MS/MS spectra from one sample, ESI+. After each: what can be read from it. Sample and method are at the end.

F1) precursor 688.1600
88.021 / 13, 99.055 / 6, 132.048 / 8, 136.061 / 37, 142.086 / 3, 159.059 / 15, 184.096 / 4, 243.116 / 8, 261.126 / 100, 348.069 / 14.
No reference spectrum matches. No confident formula. Low-mass fragments fit 136.061 C5H6N5+, 99.055 C4H7N2O+. tR 0.5 min.

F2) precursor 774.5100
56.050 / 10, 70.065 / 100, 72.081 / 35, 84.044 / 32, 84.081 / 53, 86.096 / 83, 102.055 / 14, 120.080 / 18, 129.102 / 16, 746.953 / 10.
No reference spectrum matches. No confident formula. Low-mass fragments fit 129.102 C6H13N2O+, 120.080 C8H10N+, 102.055 C4H8NO2+, 86.096 C5H12N+, 84.081 C5H10N+, 84.044 C4H6NO+, 72.081 C4H10N+, 70.065 C4H8N+, 56.050 C3H6N+. tR 3.8 min.

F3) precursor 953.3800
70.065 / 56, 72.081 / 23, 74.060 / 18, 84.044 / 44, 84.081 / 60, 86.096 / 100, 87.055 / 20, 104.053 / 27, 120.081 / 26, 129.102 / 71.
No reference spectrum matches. No confident formula. Low-mass fragments fit 129.102 C6H13N2O+, 120.081 C8H10N+, 87.055 C3H7N2O+, 86.096 C5H12N+, 84.081 C5H10N+, 84.044 C4H6NO+, 74.060 C3H8NO+, 72.081 C4H10N+, 70.065 C4H8N+. tR 4.2 min.

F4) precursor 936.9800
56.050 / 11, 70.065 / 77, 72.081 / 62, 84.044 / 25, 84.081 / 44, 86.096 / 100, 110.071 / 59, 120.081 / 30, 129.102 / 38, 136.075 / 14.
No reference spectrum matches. No confident formula. Low-mass fragments fit 136.075 C8H10NO+, 129.102 C6H13N2O+, 120.081 C8H10N+, 110.071 C5H8N3+, 86.096 C5H12N+, 84.081 C5H10N+, 84.044 C4H6NO+, 72.081 C4H10N+, 70.065 C4H8N+, 56.050 C3H6N+. tR 4.5 min.

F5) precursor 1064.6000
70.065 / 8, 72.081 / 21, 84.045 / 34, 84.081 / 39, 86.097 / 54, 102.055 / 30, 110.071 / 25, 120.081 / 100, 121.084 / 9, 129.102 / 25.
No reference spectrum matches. No confident formula. Low-mass fragments fit 129.102 C6H13N2O+, 120.081 C8H10N+, 110.071 C5H8N3+, 102.055 C4H8NO2+, 86.097 C5H12N+, 84.081 C5H10N+, 84.045 C4H6NO+, 72.081 C4H10N+, 70.065 C4H8N+. tR 5.9 min.

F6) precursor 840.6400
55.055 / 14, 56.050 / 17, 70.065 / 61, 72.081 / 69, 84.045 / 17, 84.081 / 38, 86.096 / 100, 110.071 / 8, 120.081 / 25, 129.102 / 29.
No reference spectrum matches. No confident formula. Low-mass fragments fit 129.102 C6H13N2O+, 120.081 C8H10N+, 110.071 C5H8N3+, 86.096 C5H12N+, 84.081 C5H10N+, 84.045 C4H6NO+, 72.081 C4H10N+, 70.065 C4H8N+, 56.050 C3H6N+. tR 6.0 min.

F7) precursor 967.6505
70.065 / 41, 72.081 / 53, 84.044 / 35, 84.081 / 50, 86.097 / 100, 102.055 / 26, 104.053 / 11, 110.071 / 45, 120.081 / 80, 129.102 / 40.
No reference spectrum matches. No confident formula. Low-mass fragments fit 129.102 C6H13N2O+, 120.081 C8H10N+, 110.071 C5H8N3+, 102.055 C4H8NO2+, 86.097 C5H12N+, 84.081 C5H10N+, 84.044 C4H6NO+, 72.081 C4H10N+, 70.065 C4H8N+. tR 6.1 min.

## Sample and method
Species: Mus musculus
Instrument: Q Exactive
Preparation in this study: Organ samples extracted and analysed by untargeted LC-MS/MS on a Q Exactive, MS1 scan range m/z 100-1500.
This injection: sex: female; material: brain
Dataset: ABX 3D Mouse Plates 22-28
